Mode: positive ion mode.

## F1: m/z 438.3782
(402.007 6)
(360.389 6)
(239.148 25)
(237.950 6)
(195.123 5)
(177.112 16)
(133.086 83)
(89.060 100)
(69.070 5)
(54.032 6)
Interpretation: C23H52NO6+; most likely C23H48O6 as [M+NH4]+. No structure assigned. Eluted at 891 s. Energy setting: 30.
Peaks:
- 69.070: C5H9+
- 195.123: C8H19O5+
Structure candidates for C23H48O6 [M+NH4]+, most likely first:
- 13% 2-[2-[2-[2-(2-tridecoxyethoxy)ethoxy]ethoxy]ethoxy]ethanol, CCCCCCCCCCCCCOCCOCCOCCOCCOCCO
- 8% CCCCCCCCCCCC(C)OCCOCCOCCOCCOCCO (in silico)
- 3% CCCCCCCC(CCCCC)OCCOCCOCCOCCOCCO
- 76% none of these

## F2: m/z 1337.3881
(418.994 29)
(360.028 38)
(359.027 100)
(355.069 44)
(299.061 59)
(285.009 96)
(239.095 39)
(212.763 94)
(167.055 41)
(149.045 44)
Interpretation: Likely siloxane background ion. Eluted at 891 s. Energy setting: 30.

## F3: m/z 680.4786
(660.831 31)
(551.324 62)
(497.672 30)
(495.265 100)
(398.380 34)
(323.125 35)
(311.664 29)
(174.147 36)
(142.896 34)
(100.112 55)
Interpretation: Tentative composition C42H67NO4P+. This ion alone may not settle the call. Eluted at 891 s. Energy setting: 30.

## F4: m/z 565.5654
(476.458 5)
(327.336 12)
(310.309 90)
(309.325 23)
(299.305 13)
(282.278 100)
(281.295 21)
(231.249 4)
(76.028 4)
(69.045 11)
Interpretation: Composition C36H73N2O2+; not identified further. Eluted at 891 s. Energy setting: 30.

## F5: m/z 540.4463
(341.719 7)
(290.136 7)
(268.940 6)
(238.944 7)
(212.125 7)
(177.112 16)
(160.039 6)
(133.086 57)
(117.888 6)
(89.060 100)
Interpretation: [M+NH4]+ of C28H58O8; a weak lead is CCCCCCCCCCCCCCOCCOCCOCCOCCOCCOCCOCCO or something close to it. Eluted at 891 s. Energy setting: 30.
Structure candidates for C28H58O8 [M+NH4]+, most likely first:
- 34% CCCCCCCCCCCCCCOCCOCCOCCOCCOCCOCCOCCO
- 66% none of these

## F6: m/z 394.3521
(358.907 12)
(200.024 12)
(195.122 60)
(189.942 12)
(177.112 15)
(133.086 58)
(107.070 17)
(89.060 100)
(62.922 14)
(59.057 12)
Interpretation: C21H48NO5+; most likely C21H44O5 as [M+NH4]+. No structure assigned. A better scan would help confirm this. Eluted at 892 s. Energy setting: 30.
Peaks:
- 107.070: C4H11O3+
- 195.122: C8H19O5+ loss of C13H29N
Structure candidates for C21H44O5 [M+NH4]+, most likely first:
- 14% 2-[2-[2-(2-tridecoxyethoxy)ethoxy]ethoxy]ethanol, CCCCCCCCCCCCCOCCOCCOCCOCCO
- 3% CCCCCCCCCCCC(C)OCCOCCOCCOCCO (in silico)
- 83% none of these

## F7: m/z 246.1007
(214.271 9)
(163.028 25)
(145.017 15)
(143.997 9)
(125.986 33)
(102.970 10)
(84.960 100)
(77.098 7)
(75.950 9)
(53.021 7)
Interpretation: Likely calcium adduct ion: CaC9H20NO4+. Eluted at 892 s. Energy setting: 30.

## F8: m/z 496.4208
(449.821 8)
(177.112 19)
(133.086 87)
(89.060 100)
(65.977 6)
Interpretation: [M+NH4]+ of C26H54O7; a weak lead is 3,6,9,12,15,18-Hexaoxadotriacontan-1-ol, CCCCCCCCCCCCCCOCCOCCOCCOCCOCCOCCO or something close to it. Eluted at 892 s. Energy setting: 30.
Structure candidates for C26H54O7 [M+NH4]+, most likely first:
- 28% 3,6,9,12,15,18-Hexaoxadotriacontan-1-ol, CCCCCCCCCCCCCCOCCOCCOCCOCCOCCOCCO
- 72% none of these

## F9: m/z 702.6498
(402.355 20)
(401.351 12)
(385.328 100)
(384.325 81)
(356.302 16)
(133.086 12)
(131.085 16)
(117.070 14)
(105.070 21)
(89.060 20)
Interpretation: By mass alone: 133.086 C6H13O3+, 131.085 C10H11+, 117.070 C9H9+, 105.070 C8H9+, 89.060 C4H9O2+. The spectrum may be mixed. Eluted at 892 s. Energy setting: 30.

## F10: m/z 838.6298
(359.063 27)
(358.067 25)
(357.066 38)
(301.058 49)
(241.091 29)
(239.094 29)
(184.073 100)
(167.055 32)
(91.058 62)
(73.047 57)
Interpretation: Unassigned. The spectrum may be mixed. Eluted at 893 s. Energy setting: 30.

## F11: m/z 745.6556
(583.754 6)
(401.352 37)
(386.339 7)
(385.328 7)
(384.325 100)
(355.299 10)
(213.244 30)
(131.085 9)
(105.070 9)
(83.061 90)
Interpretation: By mass alone: 131.085 C10H11+, 105.070 C8H9+, 83.061 C4H7N2+. Eluted at 893 s. Energy setting: 30.

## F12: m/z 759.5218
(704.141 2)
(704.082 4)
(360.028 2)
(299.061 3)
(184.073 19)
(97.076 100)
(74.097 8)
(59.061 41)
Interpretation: By mass alone: 97.076 C5H9N2+, 74.097 C4H12N+, 59.061 C2H7N2+. Eluted at 893 s. Energy setting: 30.

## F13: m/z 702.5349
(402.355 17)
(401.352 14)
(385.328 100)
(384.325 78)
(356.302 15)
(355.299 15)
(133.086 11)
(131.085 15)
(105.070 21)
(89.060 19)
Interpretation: Tentative composition C35H76NO12+. This spectrum alone may not be enough to confirm it. The spectrum may be mixed. Eluted at 893 s. Energy setting: 30.

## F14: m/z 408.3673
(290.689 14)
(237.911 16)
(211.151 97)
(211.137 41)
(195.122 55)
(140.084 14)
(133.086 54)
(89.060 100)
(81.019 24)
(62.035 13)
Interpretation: By mass alone: 133.086 C6H13O3+, 89.060 C4H9O2+. Eluted at 893 s. Energy setting: 30.

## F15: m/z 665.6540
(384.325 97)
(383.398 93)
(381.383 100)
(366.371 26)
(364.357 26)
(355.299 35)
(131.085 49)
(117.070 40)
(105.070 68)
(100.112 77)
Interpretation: C42H85N2O3+; most likely C42H84N2O3 as [M+H]+. No structure assigned. Eluted at 894 s. Energy setting: 30.

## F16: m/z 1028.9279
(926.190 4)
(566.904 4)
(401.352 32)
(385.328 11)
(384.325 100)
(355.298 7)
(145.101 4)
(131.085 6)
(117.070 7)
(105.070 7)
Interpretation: By mass alone: 131.085 C10H11+, 117.070 C9H9+, 105.070 C8H9+. Eluted at 894 s. Energy setting: 30.

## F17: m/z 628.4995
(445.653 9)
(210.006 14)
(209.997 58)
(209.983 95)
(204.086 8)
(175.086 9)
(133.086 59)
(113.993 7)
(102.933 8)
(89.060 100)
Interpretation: By mass alone: 133.086 C6H13O3+, 89.060 C4H9O2+. Eluted at 894 s. Energy setting: 30.

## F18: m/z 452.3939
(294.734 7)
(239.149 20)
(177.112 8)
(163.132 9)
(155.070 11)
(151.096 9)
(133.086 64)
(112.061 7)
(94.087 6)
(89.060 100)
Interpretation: [M+NH4]+ of C24H50O6; a weak lead is CCCCCCCCCCCCCCOCCOCCOCCOCCOCCO or something close to it. Eluted at 895 s. Energy setting: 30.
Peaks:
- 151.096: C6H15O4+
- 155.070: C8H11O3+
- 163.132: C8H19O3+
- 239.149: C10H23O6+
Structure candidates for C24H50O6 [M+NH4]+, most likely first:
- 42% CCCCCCCCCCCCCCOCCOCCOCCOCCOCCO
- 58% none of these

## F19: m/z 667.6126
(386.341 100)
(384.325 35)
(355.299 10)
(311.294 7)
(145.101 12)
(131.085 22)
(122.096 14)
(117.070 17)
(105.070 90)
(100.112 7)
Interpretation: By mass alone: 145.101 C11H13+, 131.085 C10H11+, 122.096 C8H12N+, 117.070 C9H9+, 105.070 C8H9+, 100.112 C6H14N+. Eluted at 895 s. Energy setting: 30.

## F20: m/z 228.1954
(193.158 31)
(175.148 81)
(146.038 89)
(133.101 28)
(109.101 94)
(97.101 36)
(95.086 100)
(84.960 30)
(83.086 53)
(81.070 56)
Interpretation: [M+H]+ of C13H25NO2; a weak lead is 13-aminotridec-8-enoic acid, NCCCCC=CCCCCCCC(=O)O or something close to it. Class: Fatty Acyls. Eluted at 895 s. Energy setting: 30.
Peaks:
- 81.070: C6H9+ loss of C7H17NO2
- 83.086: C6H11+ loss of C7H15NO2
- 95.086: C7H11+ loss of C6H15NO2
- 97.101: C7H13+ loss of C6H13NO2
- 109.101: C8H13+ loss of C5H13NO2
- 133.101: C10H13+ loss of C3H13NO2
- 175.148: C13H19+ loss of 2 H2O + NH3
- 193.158: C13H21O+ loss of H2O + NH3
Structure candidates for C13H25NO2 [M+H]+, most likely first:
- 63% 13-aminotridec-8-enoic acid, NCCCCC=CCCCCCCC(=O)O
- 37% none of these

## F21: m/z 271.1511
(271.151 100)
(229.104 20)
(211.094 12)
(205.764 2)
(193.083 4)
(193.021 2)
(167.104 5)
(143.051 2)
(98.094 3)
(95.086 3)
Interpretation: Losses from the precursor: C3H6 to 229.104. By mass alone: 95.086 C7H11+. Eluted at 895 s. Energy setting: 30.

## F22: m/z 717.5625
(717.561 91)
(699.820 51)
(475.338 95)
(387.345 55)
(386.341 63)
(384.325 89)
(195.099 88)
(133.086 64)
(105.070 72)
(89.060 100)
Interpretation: By mass alone: 133.086 C6H13O3+, 105.070 C8H9+, 89.060 C4H9O2+. Eluted at 895 s. Energy setting: 30.

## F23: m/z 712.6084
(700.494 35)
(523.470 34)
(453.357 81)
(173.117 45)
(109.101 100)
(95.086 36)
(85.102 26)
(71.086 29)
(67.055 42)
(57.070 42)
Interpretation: Tentative composition C42H82NO7+. Eluted at 895 s. Energy setting: 30.
Peaks:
- 57.070: C4H9+
- 67.055: C5H7+
- 71.086: C5H11+
- 85.102: C6H13+
- 95.086: C7H11+
- 109.101: C8H13+
- 173.117: C9H17O3+
- 453.357: C27H49O5+

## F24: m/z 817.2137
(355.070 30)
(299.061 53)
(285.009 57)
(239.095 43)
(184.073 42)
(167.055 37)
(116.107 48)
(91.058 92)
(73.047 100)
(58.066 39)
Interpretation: Likely siloxane background ion. Eluted at 895 s. Energy setting: 30.

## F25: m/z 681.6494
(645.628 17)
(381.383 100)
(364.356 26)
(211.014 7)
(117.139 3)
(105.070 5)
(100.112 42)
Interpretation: Composition C42H85N2O4+; not identified further. Eluted at 896 s. Energy setting: 30.

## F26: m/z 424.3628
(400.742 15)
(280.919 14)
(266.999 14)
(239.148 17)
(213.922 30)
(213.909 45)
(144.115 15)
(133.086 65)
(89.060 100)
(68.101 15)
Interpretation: [M+NH4]+ of C22H46O6; a weak lead is Laureth-5, CCCCCCCCCCCCOCCOCCOCCOCCOCCO or something close to it. Eluted at 896 s. Energy setting: 30.
Structure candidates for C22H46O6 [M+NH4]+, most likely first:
- 51% Laureth-5, CCCCCCCCCCCCOCCOCCOCCOCCOCCO
- 49% none of these

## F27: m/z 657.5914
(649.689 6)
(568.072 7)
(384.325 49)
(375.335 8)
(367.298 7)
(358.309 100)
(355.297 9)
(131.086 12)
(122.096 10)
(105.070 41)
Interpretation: Tentative composition C42H77N2O3+. Eluted at 896 s. Energy setting: 30.

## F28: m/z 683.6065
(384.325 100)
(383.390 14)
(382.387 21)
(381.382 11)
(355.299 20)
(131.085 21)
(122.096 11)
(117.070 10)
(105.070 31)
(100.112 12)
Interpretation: By mass alone: 131.085 C10H11+, 122.096 C8H12N+, 117.070 C9H9+, 105.070 C8H9+, 100.112 C6H14N+. The spectrum may be mixed. Eluted at 896 s. Energy setting: 30.

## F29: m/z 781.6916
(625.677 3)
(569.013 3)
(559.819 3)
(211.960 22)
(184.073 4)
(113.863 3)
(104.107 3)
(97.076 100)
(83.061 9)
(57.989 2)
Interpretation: By mass alone: 97.076 C5H9N2+, 83.061 C4H7N2+. Eluted at 896 s. Energy setting: 30.

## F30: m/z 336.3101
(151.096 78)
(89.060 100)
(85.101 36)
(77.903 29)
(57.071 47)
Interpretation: [M+NH4]+ of C18H38O4; a weak lead is Triethylene Glycol Monododecyl Ether, CCCCCCCCCCCCOCCOCCOCCO or something close to it. Eluted at 896 s. Energy setting: 30.
Peaks:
- 57.071: C4H9+
- 85.101: C6H13+
- 151.096: C6H15O4+ loss of C12H27N
Structure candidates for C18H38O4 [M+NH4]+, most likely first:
- 36% Triethylene Glycol Monododecyl Ether, CCCCCCCCCCCCOCCOCCOCCO
- 64% none of these

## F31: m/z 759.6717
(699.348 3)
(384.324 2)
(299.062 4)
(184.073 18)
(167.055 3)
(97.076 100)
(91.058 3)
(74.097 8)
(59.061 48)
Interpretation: By mass alone: 97.076 C5H9N2+, 74.097 C4H12N+, 59.061 C2H7N2+. Formula candidates: C46H87N4O4+ 0.08. The spectrum may be mixed. Eluted at 896 s. Energy setting: 30.

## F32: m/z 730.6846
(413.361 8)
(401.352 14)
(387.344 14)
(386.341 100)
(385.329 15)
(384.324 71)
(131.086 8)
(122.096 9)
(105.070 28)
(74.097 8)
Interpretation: By mass alone: 131.086 C10H11+, 122.096 C8H12N+, 105.070 C8H9+, 74.097 C4H12N+. Eluted at 897 s. Energy setting: 30.

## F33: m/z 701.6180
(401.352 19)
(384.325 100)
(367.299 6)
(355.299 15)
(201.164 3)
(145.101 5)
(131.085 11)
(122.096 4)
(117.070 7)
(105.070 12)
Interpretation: Tentative composition C44H81N2O4+. Class: Fatty Acyls. Eluted at 897 s. Energy setting: 30.
Peaks:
- 105.070: C8H9+
- 117.070: C9H9+
- 122.096: C8H12N+
- 131.085: C10H11+
- 145.101: C11H13+
- 367.299: C26H39O+
Structure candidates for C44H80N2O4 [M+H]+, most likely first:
- 51% CCCCCCC(O)CCCCCCCCCCC(=O)NCc1cccc(CNC(=O)CCCCCCCCCCC(O)CCCCCC)c1
- 49% none of these

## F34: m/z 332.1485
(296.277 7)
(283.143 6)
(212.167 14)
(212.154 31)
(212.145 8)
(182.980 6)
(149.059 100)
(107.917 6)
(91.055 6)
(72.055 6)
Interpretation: Tentative composition C18H22NO5+. Eluted at 897 s. Energy setting: 30.
Peaks:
- 91.055: C7H7+
- 149.059: C9H9O2+ loss of C9H13NO3

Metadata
MS platform: Thermo Q Exactive HF-X Orbitrap
This injection: method: reversed phase C30, polarity switching; run type: pooled QC; material: Blood (plasma); sec fraction: QC Pool; sample source: Plasma VLDL Fraction; chromatography: Reversed phase; Thermo Accucore C30 (150 x 2.1 mm, 2.6 µm)
Study: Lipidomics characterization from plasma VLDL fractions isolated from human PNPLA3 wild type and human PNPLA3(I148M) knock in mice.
